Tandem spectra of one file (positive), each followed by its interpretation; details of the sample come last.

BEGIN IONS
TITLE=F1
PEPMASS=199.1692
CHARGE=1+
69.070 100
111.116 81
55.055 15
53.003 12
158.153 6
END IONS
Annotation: By mass alone: 111.116 C8H15+, 69.070 C5H9+, 55.055 C4H7+. Elutes at 1.4 min.

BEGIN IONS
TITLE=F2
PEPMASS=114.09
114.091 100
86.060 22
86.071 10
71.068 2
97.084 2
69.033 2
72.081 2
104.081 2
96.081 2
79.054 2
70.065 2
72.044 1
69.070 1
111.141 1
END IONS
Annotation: By mass alone: 96.081 C6H10N+, 86.071 C3H8N3+, 86.060 C4H8NO+, 72.081 C4H10N+, 72.044 C3H6NO+, 70.065 C4H8N+, 69.070 C5H9+, 69.033 C4H5O+. Elutes at 1.4 min.

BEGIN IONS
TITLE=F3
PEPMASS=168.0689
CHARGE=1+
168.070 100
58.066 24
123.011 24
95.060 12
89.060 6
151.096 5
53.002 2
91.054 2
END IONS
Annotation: By mass alone: 91.054 C7H7+, 89.060 C4H9O2+, 58.066 C3H8N+. Possible markers: 89.060 (polyethylene glycol unit). Elutes at 1.4 min.

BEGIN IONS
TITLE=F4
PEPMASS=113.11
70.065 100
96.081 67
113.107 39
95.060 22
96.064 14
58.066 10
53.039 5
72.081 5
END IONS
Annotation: No confident match or formula. Elutes at 1.3 min.

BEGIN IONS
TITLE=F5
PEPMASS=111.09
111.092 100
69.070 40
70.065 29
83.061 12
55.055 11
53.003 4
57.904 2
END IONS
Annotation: By mass alone: 83.061 C4H7N2+, 69.070 C5H9+. Elutes at 1.5 min.

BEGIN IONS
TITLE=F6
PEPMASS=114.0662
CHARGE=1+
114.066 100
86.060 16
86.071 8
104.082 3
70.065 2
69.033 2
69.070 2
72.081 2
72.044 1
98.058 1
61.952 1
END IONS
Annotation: By mass alone: 86.071 C3H8N3+, 86.060 C4H8NO+, 72.044 C3H6NO+, 70.065 C4H8N+, 69.070 C5H9+, 69.033 C4H5O+. Elutes at 1.3 min.

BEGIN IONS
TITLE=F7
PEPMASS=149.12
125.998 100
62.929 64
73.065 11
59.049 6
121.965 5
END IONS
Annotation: Not annotated. Elutes at 1.3 min.

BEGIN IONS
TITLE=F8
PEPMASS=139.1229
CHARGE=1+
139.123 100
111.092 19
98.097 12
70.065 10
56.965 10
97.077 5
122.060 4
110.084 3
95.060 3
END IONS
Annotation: The ion at 70.065 would be the monomer if this is a proton-bound dimer. By mass alone: 111.092 C6H11N2+, 95.060 C5H7N2+, 70.065 C4H8N+. Possible markers: 70.065 (proline immonium). Elutes at 1.4 min.

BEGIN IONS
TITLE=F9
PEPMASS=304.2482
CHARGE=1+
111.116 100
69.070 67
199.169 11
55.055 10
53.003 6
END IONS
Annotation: By mass alone: 111.116 C8H15+, 69.070 C5H9+. Elutes at 1.3 min.

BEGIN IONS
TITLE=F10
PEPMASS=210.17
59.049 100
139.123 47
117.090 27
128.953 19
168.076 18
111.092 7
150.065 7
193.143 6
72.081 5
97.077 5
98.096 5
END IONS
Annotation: By mass alone: 139.123 C8H15N2+, 111.092 C6H11N2+. Elutes at 1.4 min.

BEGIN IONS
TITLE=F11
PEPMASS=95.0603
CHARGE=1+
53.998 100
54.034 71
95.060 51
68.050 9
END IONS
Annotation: By mass alone: 68.050 C4H6N+, 54.034 C3H4N+. Elutes at 1.4 min.

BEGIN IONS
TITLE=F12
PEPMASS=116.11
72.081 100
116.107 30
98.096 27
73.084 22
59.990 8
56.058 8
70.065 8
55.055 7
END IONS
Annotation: Unassigned. Elutes at 1.4 min.

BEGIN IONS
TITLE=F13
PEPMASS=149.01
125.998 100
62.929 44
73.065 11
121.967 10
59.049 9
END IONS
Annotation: No confident match or formula. Elutes at 1.4 min.

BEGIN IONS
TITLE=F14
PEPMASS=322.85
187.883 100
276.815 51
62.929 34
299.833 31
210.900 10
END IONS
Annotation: Reads as inorganic or metal-containing ion. Estimated probability 0.80. Elutes at 1.5 min.

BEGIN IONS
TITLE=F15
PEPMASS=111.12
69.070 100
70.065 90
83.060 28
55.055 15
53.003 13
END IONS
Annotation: Unassigned. Elutes at 1.5 min.

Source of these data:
Sample origin: Homo sapiens
Mass spectrometer: Q Exactive
Sample metadata: extract: chloroform/methanol/water (1:3:1); method: pHILIC, Q Exactive, positive mode MS/MS; smoking: NonSmoker; material: urine; clinical group: resistant hypertension patients
Data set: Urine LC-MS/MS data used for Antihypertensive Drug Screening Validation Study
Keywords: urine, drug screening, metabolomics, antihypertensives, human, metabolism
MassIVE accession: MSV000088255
